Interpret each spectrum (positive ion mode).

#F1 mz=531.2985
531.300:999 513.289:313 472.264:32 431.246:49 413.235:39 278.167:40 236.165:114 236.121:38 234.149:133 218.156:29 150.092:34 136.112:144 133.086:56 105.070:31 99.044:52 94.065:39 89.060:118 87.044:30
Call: Mass differences fit H2O to 513.289. By mass alone: 150.092 C9H12NO+, 136.112 C9H14N+, 133.086 C6H13O3+, 105.070 C8H9+, 99.044 C5H7O2+, 94.065 C6H8N+, 89.060 C4H9O2+, 87.044 C4H7O2+. Commonly read as 133.086 (polyethylene glycol unit), 89.060 (polyethylene glycol unit), though other structures fit. Observed at 7.3 min.

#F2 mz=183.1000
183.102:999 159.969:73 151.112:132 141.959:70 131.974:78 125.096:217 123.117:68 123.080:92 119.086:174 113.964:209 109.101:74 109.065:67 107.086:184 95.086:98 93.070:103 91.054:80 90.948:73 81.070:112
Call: C10H15O3+; most likely C10H14O3 as [M+H]+. No structure assigned. Observed at 7.4 min.
Annotated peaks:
m/z 81.070 C6H9+
m/z 91.054 C7H7+
m/z 93.070 C7H9+
m/z 95.086 C7H11+
m/z 107.086 C8H11+
m/z 109.065 C7H9O+
m/z 109.101 C8H13+
m/z 119.086 C9H11+
m/z 123.080 C8H11O+
m/z 125.096 C8H13O+
m/z 183.102 precursor

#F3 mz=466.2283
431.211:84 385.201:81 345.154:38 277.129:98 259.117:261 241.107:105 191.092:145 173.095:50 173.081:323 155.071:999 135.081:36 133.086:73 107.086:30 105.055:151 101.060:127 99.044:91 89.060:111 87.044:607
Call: Likely CC(O)CC(=O)OC(C)CC(=O)OC(C)CC(=O)OC(C)CC(=O)OC(C)CC(=O)O (C20H32O11, [M+NH4]+). Likely class: Carboxylic acids and derivatives. Observed at 7.2 min.
Annotated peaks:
m/z 87.044 C4H7O2+
m/z 89.060 C4H9O2+
m/z 99.044 C5H7O2+
m/z 101.060 C5H9O2+
m/z 105.055 C4H9O3+
m/z 133.086 C6H13O3+ from *C(C)OC(=O)CC(C)O
m/z 155.071 C8H11O3+
m/z 173.081 C8H13O4+
m/z 191.092 C8H15O5+
m/z 241.107 C12H17O5+
m/z 259.117 C12H19O6+
m/z 277.129 C12H21O7+
Structure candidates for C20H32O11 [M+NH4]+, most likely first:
CC(O)CC(=O)OC(C)CC(=O)OC(C)CC(=O)OC(C)CC(=O)OC(C)CC(=O)O, p=71%
not listed, p=29%

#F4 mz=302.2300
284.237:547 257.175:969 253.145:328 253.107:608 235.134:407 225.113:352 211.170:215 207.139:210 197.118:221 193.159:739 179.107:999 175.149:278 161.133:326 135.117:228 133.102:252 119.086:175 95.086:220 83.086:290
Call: By mass alone: 95.086 C7H11+, 83.086 C6H11+. Observed at 7.6 min.

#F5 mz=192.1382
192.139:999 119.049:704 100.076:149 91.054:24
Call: Tentatively DEET, CCN(CC)C(=O)c1cccc(C)c1 (C12H17NO, [M+H]+). Likely class: Benzene and substituted derivatives. Observed at 7.4 min.
Annotated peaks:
m/z 100.076 C5H10NO+
m/z 119.049 C8H7O+
m/z 192.139 precursor
Structure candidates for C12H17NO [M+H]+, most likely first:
DEET, CCN(CC)C(=O)c1cccc(C)c1, p=52%
not listed, p=48%

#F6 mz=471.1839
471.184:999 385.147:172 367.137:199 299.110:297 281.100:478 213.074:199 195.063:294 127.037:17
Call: Likely CC(O)CC(=O)OC(C)CC(=O)OC(C)CC(=O)OC(C)CC(=O)OC(C)CC(=O)O (C20H32O11, [M+Na]+). Likely class: Carboxylic acids and derivatives. Observed at 7.2 min.
Annotated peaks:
m/z 195.063 C8H12NaO4+
m/z 213.074 C8H14NaO5+
m/z 281.100 C12H18NaO6+
m/z 299.110 C12H20NaO7+
m/z 367.137 C16H24NaO8+
m/z 385.147 C16H26NaO9+
m/z 471.184 precursor
Structure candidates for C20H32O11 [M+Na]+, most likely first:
CC(O)CC(=O)OC(C)CC(=O)OC(C)CC(=O)OC(C)CC(=O)OC(C)CC(=O)O, p=78%
not listed, p=22%

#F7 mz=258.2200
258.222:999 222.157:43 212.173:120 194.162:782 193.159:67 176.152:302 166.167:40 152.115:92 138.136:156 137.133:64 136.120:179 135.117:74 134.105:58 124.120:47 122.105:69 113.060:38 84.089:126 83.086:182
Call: By mass alone: 137.133 C10H17+, 135.117 C10H15+, 83.086 C6H11+. Observed at 7.7 min.

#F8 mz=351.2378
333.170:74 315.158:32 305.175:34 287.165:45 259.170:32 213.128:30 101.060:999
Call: Ion formula probably C17H35O7+. Another ion of the same compound would help confirm this. Observed at 7.2 min.
Annotated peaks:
m/z 101.060 C5H9O2+

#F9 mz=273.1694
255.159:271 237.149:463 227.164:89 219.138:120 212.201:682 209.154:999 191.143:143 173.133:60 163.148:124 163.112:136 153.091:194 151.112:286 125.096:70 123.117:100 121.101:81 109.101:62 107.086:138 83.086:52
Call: C14H25O5+; most likely C14H24O5 as [M+H]+. No structure assigned. Observed at 7.2 min.
Annotated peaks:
m/z 83.086 C6H11+
m/z 107.086 C8H11+
m/z 109.101 C8H13+
m/z 121.101 C9H13+
m/z 123.117 C9H15+
m/z 125.096 C8H13O+
m/z 151.112 C10H15O+
m/z 153.091 C9H13O2+
m/z 163.112 C11H15O+
m/z 163.148 C12H19+
m/z 173.133 C13H17+
m/z 191.143 C13H19O+
m/z 209.154 C13H21O2+
m/z 219.138 C14H19O2+
m/z 227.164 C13H23O3+
m/z 237.149 C14H21O3+
m/z 255.159 C14H23O4+

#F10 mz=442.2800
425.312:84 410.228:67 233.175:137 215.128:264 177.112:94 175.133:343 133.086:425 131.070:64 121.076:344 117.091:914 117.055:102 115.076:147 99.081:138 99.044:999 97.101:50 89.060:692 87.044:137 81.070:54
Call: Ranked ion formulas (unconfirmed): C23H40NO7+ (87% of fragment height). If C23H40NO7+: fragment formulas: 233.175 C12H25O4+, 215.128 C11H19O4+, 177.112 C8H17O4+, 175.133 C9H19O3+, 133.086 C6H13O3+, 131.070 C6H11O3+, 117.091 C6H13O2+, 117.055 C5H9O3+, 115.076 C6H11O2+, 99.081 C6H11O+, 99.044 C5H7O2+, 97.101 C7H13+, 89.060 C4H9O2+, 87.044 C4H7O2+, 81.070 C6H9+. Observed at 7.1 min.

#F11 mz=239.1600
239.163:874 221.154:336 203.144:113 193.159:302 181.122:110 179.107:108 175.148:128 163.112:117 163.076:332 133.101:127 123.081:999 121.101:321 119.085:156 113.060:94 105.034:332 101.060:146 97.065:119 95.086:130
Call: By mass alone: 101.060 C5H9O2+. Observed at 7.2 min.

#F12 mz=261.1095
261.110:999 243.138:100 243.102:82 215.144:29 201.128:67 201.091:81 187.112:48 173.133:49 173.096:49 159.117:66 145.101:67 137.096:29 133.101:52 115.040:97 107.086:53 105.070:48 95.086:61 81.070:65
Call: C13H18NaO4+; most likely C13H18O4 as [M+Na]+. No structure assigned. A better scan would help confirm this. Observed at 7.6 min.
Annotated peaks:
m/z 81.070 C6H9+
m/z 95.086 C7H11+
m/z 105.070 C8H9+
m/z 107.086 C8H11+
m/z 115.040 C5H7O3+
m/z 133.101 C10H13+
m/z 137.096 C9H13O+
m/z 145.101 C11H13+
m/z 159.117 C12H15+
m/z 173.096 C12H13O+
m/z 187.112 C13H15O+
m/z 201.091 C13H13O2+
m/z 261.110 precursor

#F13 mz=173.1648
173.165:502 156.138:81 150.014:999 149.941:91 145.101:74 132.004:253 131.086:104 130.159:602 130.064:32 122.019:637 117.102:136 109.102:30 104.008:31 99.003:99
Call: Composition C9H21N2O+; not identified further. Some main peaks are unassigned, so the spectrum may be mixed. Observed at 7.2 min.

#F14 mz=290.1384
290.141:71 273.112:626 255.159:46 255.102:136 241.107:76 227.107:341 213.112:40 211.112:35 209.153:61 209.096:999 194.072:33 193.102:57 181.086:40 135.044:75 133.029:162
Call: C16H20NO4+; most likely C16H16O4 as [M+NH4]+. No structure assigned. Observed at 7.2 min.
Annotated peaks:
m/z 133.029 C8H5O2+
m/z 135.044 C8H7O2+
m/z 193.102 C15H13+
m/z 209.096 C15H13O+
m/z 213.112 C11H17O4+
m/z 227.107 C15H15O2+
m/z 255.102 C16H15O3+
m/z 273.112 C16H17O4+
m/z 290.141 precursor

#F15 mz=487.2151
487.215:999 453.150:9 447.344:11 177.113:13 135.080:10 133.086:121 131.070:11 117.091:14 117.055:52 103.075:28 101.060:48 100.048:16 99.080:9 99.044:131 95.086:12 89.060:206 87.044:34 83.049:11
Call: C21H36NaO11+; most likely C21H36O11 as [M+Na]+. No structure assigned. Another ion of the same compound would help confirm this. Observed at 7.2 min.
Annotated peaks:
m/z 83.049 C5H7O+
m/z 87.044 C4H7O2+
m/z 89.060 C4H9O2+
m/z 95.086 C7H11+
m/z 99.044 C5H7O2+
m/z 99.080 C6H11O+
m/z 101.060 C5H9O2+
m/z 103.075 C5H11O2+
m/z 117.055 C5H9O3+
m/z 117.091 C6H13O2+
m/z 131.070 C6H11O3+
m/z 133.086 C6H13O3+
m/z 135.080 C9H11O+
m/z 177.113 C8H17O4+
m/z 487.215 precursor

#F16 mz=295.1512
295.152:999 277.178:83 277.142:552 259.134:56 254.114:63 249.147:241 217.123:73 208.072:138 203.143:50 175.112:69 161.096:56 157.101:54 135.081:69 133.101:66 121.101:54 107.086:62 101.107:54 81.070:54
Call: Ion formula probably C14H24NaO5+. Observed at 7.3 min.
Annotated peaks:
m/z 81.070 C6H9+
m/z 107.086 C8H11+
m/z 121.101 C9H13+
m/z 133.101 C10H13+
m/z 135.081 C9H11O+
m/z 157.101 C12H13+
m/z 161.096 C11H13O+
m/z 175.112 C12H15O+
m/z 203.143 C14H19O+
m/z 217.123 C14H17O2+
m/z 249.147 C13H22NaO3+
m/z 277.142 C14H22NaO4+
m/z 295.152 precursor

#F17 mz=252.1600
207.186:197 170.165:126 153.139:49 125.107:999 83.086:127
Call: By mass alone: 170.165 C9H20N3+, 83.086 C6H11+. Observed at 7.4 min.

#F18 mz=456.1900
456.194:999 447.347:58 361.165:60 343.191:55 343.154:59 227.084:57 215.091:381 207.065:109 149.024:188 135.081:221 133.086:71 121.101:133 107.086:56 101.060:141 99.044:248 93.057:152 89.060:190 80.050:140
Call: Ranked ion formulas (unconfirmed): C20H31N3O7P+ (96% of fragment height). By mass alone: 135.081 C9H11O+, 121.101 C9H13+, 107.086 C8H11+, 101.060 C5H9O2+, 99.044 C5H7O2+, 89.060 C4H9O2+, 80.050 C5H6N+. Commonly read as 89.060 (polyethylene glycol unit), though other structures fit. Observed at 7.6 min.

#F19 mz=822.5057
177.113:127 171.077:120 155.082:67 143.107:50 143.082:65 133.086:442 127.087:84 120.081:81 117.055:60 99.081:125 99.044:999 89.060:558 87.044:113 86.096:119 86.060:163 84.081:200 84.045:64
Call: Ion formula probably C37H76NO18+. Observed at 7.1 min.
Annotated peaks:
m/z 87.044 C4H7O2+
m/z 89.060 C4H9O2+
m/z 99.044 C5H7O2+
m/z 99.081 C6H11O+
m/z 117.055 C5H9O3+
m/z 133.086 C6H13O3+
m/z 143.107 C8H15O2+
m/z 177.113 C8H17O4+

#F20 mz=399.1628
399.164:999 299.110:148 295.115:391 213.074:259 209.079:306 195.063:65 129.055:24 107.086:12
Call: Ion formula probably C17H28NaO9+. Observed at 7.5 min.
Annotated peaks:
m/z 129.055 C6H9O3+
m/z 195.063 C8H12NaO4+
m/z 209.079 C9H14NaO4+
m/z 213.074 C8H14NaO5+
m/z 295.115 C13H20NaO6+
m/z 299.110 C12H20NaO7+
m/z 399.164 precursor

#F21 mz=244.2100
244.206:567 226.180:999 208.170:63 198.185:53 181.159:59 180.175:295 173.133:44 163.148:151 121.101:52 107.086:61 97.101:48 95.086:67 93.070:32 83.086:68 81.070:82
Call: By mass alone: 83.086 C6H11+. Observed at 7.4 min.

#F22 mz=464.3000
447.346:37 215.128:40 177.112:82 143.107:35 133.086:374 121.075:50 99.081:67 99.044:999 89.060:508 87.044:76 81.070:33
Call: Ranked ion formulas (unconfirmed): C26H42NO6+ (81% of fragment height). By mass alone: 133.086 C6H13O3+, 99.081 C6H11O+, 99.044 C5H7O2+, 89.060 C4H9O2+, 87.044 C4H7O2+. Commonly read as 133.086 (polyethylene glycol unit), 89.060 (polyethylene glycol unit), though other structures fit. Observed at 7.2 min.

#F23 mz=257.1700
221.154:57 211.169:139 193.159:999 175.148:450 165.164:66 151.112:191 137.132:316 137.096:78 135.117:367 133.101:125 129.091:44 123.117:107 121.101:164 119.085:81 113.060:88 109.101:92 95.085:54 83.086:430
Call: By mass alone: 165.164 C12H21+, 137.096 C9H13O+, 135.117 C10H15+, 123.117 C9H15+, 121.101 C9H13+, 109.101 C8H13+, 95.085 C7H11+, 83.086 C6H11+. Observed at 7.6 min.

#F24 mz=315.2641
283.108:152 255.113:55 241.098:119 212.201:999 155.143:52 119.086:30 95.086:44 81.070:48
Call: C17H35N2O3+; most likely C17H34N2O3 as [M+H]+. No structure assigned. Observed at 7.1 min.
Annotated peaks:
m/z 81.070 C6H9+
m/z 95.086 C7H11+
m/z 155.143 C10H19O+
m/z 212.201 C13H26NO+
Structure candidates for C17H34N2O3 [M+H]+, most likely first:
2-[3-(decanoylamino)propyl-dimethylazaniumyl]acetate, CCCCCCCCCC(=O)NCCC[N+](C)(C)CC(=O)[O-], p=30%
not listed, p=70%

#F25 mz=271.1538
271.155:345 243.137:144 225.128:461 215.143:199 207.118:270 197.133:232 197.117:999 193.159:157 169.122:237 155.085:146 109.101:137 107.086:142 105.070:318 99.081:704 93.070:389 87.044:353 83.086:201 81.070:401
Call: Ion formula probably C14H23O5+. Observed at 7.3 min.
Annotated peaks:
m/z 81.070 C6H9+
m/z 83.086 C6H11+
m/z 87.044 C4H7O2+
m/z 93.070 C7H9+
m/z 99.081 C6H11O+
m/z 105.070 C8H9+
m/z 107.086 C8H11+
m/z 109.101 C8H13+
m/z 155.085 C12H11+
m/z 169.122 C10H17O2+
m/z 193.159 C13H21O+
m/z 197.117 C11H17O3+
m/z 271.155 precursor

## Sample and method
Source given for the study: environmental samples
Instrument: Q Exactive
Sample: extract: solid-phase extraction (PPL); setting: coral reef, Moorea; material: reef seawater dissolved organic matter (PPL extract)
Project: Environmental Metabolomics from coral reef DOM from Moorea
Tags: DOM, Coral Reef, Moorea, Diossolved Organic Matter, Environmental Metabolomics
